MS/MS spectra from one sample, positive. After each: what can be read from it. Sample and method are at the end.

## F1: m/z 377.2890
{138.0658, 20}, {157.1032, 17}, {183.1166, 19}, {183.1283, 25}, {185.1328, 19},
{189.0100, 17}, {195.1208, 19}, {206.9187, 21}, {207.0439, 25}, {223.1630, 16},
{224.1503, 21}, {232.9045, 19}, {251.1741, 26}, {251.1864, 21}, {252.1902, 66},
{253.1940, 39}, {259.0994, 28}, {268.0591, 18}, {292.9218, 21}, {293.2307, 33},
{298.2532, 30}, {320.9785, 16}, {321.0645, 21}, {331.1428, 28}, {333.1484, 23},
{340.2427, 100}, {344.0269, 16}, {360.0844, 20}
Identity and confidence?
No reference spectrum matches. No confident formula. Low-mass fragments fit 138.0658 C6H8N3O+. RT = 223 s

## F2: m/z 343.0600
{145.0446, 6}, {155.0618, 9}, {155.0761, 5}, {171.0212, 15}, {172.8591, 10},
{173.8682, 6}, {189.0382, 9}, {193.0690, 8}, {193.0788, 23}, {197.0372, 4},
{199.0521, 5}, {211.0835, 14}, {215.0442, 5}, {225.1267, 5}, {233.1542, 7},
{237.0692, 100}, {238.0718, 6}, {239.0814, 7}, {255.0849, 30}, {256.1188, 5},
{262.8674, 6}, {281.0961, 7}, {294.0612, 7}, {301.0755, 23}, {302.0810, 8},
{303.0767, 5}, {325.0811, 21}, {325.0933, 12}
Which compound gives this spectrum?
Ion formula probably C16H12ClN4O3+. Some main peaks are unassigned, so the spectrum may be mixed. RT = 226 s

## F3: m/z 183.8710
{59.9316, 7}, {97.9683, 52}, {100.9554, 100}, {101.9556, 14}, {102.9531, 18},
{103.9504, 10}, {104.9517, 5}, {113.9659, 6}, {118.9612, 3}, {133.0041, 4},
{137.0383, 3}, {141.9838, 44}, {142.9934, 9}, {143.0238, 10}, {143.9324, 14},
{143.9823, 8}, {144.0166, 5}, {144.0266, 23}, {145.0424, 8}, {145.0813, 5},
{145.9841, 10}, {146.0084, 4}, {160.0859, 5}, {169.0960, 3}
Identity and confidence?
Reads as inorganic or metal-containing ion. (p = 0.80). RT = 224 s

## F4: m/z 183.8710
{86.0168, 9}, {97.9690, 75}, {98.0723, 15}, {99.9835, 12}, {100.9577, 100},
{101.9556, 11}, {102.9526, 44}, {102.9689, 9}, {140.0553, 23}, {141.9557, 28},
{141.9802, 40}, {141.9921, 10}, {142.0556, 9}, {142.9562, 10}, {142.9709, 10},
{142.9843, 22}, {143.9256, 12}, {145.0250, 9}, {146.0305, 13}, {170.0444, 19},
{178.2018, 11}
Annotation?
Reads as inorganic or metal-containing ion. A better scan would help confirm this. (p = 0.77). RT = 223 s

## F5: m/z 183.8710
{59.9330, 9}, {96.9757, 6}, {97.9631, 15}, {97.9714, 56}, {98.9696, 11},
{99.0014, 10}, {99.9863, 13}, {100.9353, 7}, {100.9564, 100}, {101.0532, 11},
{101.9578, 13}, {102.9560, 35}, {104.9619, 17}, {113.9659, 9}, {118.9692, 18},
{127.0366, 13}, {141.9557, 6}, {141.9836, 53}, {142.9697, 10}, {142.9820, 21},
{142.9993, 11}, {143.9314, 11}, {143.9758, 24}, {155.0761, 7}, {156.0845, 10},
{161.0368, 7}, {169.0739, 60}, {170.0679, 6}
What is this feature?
Reads as inorganic or metal-containing ion. (p = 0.65). RT = 224 s

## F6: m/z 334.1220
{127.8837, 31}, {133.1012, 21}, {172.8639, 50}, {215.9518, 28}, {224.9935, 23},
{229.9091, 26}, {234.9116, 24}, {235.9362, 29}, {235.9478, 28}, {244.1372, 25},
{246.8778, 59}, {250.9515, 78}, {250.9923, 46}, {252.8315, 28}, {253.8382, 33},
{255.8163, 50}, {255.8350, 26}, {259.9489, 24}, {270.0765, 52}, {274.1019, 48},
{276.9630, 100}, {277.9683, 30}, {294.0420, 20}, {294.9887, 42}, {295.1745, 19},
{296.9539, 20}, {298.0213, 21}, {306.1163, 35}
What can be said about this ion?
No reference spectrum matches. No confident formula. Mass differences fit C2H4O2 to 274.1019. Low-mass fragments fit 133.1012 C10H13+. RT = 221 s

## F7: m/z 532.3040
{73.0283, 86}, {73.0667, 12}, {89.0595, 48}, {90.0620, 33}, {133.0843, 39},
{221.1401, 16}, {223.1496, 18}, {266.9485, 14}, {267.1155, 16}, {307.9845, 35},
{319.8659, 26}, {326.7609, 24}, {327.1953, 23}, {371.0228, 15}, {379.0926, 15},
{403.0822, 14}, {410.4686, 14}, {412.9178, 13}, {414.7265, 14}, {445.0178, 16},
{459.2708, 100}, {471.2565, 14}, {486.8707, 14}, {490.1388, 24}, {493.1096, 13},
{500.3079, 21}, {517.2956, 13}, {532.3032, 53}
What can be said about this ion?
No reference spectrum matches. No confident formula. Low-mass fragments fit 89.0595 C4H9O2+, 73.0283 C3H5O2+. Possible markers: 89.0595 (polyethylene glycol unit). RT = 227 s

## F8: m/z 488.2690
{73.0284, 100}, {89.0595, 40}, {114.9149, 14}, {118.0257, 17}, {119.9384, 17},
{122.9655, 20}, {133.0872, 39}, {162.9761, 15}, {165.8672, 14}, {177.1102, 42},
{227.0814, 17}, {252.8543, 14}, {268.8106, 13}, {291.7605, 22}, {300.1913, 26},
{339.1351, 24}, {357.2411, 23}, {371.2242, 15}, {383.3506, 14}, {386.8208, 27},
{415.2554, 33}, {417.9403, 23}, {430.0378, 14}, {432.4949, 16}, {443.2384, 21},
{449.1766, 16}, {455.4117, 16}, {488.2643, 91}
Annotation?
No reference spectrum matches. No confident formula. Low-mass fragments fit 89.0595 C4H9O2+, 73.0284 C3H5O2+. Possible markers: 89.0595 (polyethylene glycol unit). RT = 224 s

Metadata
Instrument: Xevo TQ MS
Sample: run type: blank
Project: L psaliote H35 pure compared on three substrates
Keywords: Hyperparasite fungi
